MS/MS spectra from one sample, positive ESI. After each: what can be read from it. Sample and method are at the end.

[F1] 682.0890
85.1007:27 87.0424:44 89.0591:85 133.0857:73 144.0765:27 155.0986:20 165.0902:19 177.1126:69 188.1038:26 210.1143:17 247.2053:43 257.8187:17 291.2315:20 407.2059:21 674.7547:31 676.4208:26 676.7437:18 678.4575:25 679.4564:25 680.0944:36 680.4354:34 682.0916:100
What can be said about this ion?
Fragments with one fitting formula: 144.0765 C5H10N3O2+, 133.0857 C6H13O3+, 89.0591 C4H9O2+, 85.1007 C6H13+. Commonly read as 133.0857 (polyethylene glycol unit), 89.0591 (polyethylene glycol unit), though other structures fit. Retention time: 369 s.

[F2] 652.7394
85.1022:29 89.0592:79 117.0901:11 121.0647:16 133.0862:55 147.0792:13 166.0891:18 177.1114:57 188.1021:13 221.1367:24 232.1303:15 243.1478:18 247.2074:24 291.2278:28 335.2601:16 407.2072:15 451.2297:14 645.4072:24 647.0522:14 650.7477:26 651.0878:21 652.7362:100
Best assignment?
Fragments with one fitting formula: 133.0862 C6H13O3+, 121.0647 C8H9O+, 89.0592 C4H9O2+. Commonly read as 133.0862 (polyethylene glycol unit), 89.0592 (polyethylene glycol unit), though other structures fit. Retention time: 370 s.

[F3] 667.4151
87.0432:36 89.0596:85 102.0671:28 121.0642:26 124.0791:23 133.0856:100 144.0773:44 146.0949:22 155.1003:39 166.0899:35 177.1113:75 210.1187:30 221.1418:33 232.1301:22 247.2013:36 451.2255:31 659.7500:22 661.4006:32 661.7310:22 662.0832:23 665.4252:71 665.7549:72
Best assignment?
Fragments with one fitting formula: 133.0856 C6H13O3+, 89.0596 C4H9O2+, 87.0432 C4H7O2+. Commonly read as 133.0856 (polyethylene glycol unit), 89.0596 (polyethylene glycol unit), though other structures fit. Retention time: 370 s.

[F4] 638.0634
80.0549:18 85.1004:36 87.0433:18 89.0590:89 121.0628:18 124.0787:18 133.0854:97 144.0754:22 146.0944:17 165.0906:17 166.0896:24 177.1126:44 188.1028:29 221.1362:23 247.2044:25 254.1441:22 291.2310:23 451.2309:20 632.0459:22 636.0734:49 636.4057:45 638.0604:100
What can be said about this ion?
Fragments with one fitting formula: 89.0590 C4H9O2+, 87.0433 C4H7O2+, 85.1004 C6H13+. Commonly read as 89.0590 (polyethylene glycol unit), though other structures fit. Retention time: 371 s.

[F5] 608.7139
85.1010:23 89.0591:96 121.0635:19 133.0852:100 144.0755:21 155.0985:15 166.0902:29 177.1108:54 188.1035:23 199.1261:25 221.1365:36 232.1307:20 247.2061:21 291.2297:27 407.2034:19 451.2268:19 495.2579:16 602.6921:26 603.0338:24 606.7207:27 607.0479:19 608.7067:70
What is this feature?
Fragments with one fitting formula: 89.0591 C4H9O2+, 85.1010 C6H13+. Commonly read as 89.0591 (polyethylene glycol unit), though other structures fit. Retention time: 372 s.

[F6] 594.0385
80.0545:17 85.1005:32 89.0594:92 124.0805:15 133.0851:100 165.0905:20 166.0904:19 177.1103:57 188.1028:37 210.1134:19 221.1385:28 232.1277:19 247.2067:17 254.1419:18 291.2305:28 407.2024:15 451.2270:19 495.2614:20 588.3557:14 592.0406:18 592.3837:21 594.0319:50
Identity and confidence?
Fragments with one fitting formula: 89.0594 C4H9O2+, 85.1005 C6H13+. Commonly read as 89.0594 (polyethylene glycol unit), though other structures fit. Retention time: 372 s.

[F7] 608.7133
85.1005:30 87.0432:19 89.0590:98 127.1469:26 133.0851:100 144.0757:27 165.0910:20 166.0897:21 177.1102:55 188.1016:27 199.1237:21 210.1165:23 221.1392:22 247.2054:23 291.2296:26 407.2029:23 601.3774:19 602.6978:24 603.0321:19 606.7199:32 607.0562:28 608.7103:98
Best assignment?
Fragments with one fitting formula: 144.0757 C5H10N3O2+, 89.0590 C4H9O2+, 87.0432 C4H7O2+, 85.1005 C6H13+. Commonly read as 89.0590 (polyethylene glycol unit), though other structures fit. Retention time: 372 s.

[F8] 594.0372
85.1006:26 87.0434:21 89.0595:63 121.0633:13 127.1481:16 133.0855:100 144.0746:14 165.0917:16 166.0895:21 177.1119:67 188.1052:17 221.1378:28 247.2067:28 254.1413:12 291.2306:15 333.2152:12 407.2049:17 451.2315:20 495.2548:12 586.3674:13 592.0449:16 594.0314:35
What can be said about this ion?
Fragments with one fitting formula: 127.1481 C9H19+, 89.0595 C4H9O2+, 87.0434 C4H7O2+, 85.1006 C6H13+. Commonly read as 89.0595 (polyethylene glycol unit), though other structures fit. Retention time: 372 s.

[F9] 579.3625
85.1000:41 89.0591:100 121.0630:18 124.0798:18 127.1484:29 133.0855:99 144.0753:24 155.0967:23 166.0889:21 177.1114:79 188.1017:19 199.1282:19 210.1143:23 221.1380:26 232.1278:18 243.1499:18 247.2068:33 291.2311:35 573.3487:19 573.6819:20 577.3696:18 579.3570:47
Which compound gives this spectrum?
Fragments with one fitting formula: 133.0855 C6H13O3+, 127.1484 C9H19+, 89.0591 C4H9O2+. Commonly read as 133.0855 (polyethylene glycol unit), 89.0591 (polyethylene glycol unit), though other structures fit. Retention time: 373 s.

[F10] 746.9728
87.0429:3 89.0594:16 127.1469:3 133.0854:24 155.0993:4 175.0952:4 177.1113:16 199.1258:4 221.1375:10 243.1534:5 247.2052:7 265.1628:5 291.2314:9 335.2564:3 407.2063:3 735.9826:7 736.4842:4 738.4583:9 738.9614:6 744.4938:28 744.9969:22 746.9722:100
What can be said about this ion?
Fragments with one fitting formula: 89.0594 C4H9O2+. Commonly read as 89.0594 (polyethylene glycol unit), though other structures fit. Retention time: 375 s.

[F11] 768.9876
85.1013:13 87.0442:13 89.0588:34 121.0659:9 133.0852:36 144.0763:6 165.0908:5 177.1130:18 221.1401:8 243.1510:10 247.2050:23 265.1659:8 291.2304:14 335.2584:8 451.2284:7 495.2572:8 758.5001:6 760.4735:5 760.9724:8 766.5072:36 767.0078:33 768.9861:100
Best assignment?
Fragments with one fitting formula: 144.0763 C5H10N3O2+, 89.0588 C4H9O2+, 87.0442 C4H7O2+, 85.1013 C6H13+. Commonly read as 89.0588 (polyethylene glycol unit), though other structures fit. Retention time: 376 s.

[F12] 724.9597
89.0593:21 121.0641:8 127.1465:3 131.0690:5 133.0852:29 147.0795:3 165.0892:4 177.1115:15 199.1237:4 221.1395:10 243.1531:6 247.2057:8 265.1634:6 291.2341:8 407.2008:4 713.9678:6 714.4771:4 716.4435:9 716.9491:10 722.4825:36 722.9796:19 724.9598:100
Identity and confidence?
Fragments with one fitting formula: 89.0593 C4H9O2+. Commonly read as 89.0593 (polyethylene glycol unit), though other structures fit. Retention time: 376 s.

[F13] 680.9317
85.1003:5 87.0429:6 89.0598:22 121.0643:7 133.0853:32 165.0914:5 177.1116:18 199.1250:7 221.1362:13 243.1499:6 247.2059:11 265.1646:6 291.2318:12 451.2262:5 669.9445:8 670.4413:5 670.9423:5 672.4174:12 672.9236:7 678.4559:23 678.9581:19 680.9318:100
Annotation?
Fragments with one fitting formula: 165.0914 C10H13O2+, 89.0598 C4H9O2+, 85.1003 C6H13+. Commonly read as 89.0598 (polyethylene glycol unit), though other structures fit. Retention time: 377 s.

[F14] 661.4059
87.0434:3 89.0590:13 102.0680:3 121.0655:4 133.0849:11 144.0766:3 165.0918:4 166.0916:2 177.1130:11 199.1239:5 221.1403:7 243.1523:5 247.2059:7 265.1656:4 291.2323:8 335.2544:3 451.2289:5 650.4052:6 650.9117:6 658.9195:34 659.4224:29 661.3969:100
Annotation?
Fragments with one fitting formula: 89.0590 C4H9O2+, 87.0434 C4H7O2+. Commonly read as 89.0590 (polyethylene glycol unit), though other structures fit. Retention time: 377 s.

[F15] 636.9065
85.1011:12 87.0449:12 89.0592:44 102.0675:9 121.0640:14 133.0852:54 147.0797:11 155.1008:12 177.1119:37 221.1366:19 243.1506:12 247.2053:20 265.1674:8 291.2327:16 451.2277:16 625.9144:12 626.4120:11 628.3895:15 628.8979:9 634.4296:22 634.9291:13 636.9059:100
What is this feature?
Fragments with one fitting formula: 89.0592 C4H9O2+, 85.1011 C6H13+. Commonly read as 89.0592 (polyethylene glycol unit), though other structures fit. Retention time: 377 s.

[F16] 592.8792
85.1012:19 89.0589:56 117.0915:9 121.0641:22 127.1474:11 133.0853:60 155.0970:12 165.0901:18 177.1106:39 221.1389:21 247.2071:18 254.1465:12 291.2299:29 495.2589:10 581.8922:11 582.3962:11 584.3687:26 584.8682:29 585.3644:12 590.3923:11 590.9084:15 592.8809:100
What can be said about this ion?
Fragments with one fitting formula: 127.1474 C9H19+, 117.0915 C6H13O2+, 89.0589 C4H9O2+, 85.1012 C6H13+. Commonly read as 89.0589 (polyethylene glycol unit), though other structures fit. Retention time: 378 s.

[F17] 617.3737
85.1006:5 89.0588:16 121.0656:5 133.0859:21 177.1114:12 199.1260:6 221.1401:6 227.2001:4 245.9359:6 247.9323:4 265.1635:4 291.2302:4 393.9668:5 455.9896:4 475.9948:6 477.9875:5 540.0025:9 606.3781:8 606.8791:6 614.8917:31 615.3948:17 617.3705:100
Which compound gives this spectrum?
Fragments with one fitting formula: 133.0859 C6H13O3+, 89.0588 C4H9O2+, 85.1006 C6H13+. Commonly read as 133.0859 (polyethylene glycol unit), 89.0588 (polyethylene glycol unit), though other structures fit. Retention time: 378 s.

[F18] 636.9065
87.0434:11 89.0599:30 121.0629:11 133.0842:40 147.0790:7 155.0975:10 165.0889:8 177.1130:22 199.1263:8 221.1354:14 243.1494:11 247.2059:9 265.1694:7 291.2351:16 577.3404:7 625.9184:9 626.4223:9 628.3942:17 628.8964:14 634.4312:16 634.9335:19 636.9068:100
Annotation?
Fragments with one fitting formula: 89.0599 C4H9O2+, 87.0434 C4H7O2+. Commonly read as 89.0599 (polyethylene glycol unit), though other structures fit. Retention time: 379 s.

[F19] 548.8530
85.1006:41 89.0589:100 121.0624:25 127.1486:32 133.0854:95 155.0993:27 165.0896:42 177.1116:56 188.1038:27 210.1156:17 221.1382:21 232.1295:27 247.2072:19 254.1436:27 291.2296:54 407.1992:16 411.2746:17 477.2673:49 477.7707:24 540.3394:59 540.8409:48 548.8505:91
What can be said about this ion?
Fragments with one fitting formula: 127.1486 C9H19+, 89.0589 C4H9O2+, 85.1006 C6H13+. Commonly read as 89.0589 (polyethylene glycol unit), though other structures fit. Retention time: 380 s.

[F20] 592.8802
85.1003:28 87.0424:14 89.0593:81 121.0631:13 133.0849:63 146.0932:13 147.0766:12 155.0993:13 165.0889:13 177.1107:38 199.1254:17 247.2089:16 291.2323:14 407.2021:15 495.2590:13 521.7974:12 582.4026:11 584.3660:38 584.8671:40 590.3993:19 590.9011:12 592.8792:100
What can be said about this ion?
Fragments with one fitting formula: 89.0593 C4H9O2+, 85.1003 C6H13+. Commonly read as 89.0593 (polyethylene glycol unit), though other structures fit. Retention time: 380 s.

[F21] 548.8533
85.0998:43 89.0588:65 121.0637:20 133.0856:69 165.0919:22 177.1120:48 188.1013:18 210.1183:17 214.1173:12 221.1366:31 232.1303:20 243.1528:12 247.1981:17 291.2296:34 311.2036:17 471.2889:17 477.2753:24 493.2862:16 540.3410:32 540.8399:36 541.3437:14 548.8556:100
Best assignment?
Fragments with one fitting formula: 133.0856 C6H13O3+, 89.0588 C4H9O2+. Commonly read as 133.0856 (polyethylene glycol unit), 89.0588 (polyethylene glycol unit), though other structures fit. Retention time: 380 s.

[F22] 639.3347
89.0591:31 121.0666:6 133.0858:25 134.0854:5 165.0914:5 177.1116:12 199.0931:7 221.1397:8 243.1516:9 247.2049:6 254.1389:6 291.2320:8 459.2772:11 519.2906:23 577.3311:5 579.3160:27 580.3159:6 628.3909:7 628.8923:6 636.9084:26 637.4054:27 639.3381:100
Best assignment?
Fragments with one fitting formula: 165.0914 C10H13O2+, 133.0858 C6H13O3+, 89.0591 C4H9O2+. Commonly read as 133.0858 (polyethylene glycol unit), 89.0591 (polyethylene glycol unit), though other structures fit. Retention time: 381 s.

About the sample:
Species: Homo sapiens
Acquired on: maXis impact HD
Study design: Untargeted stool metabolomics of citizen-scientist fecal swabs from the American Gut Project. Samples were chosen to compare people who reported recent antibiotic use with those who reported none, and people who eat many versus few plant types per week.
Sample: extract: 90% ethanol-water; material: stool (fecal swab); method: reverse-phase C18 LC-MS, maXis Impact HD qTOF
Project: American Gut Phase 1 - Metabolomics
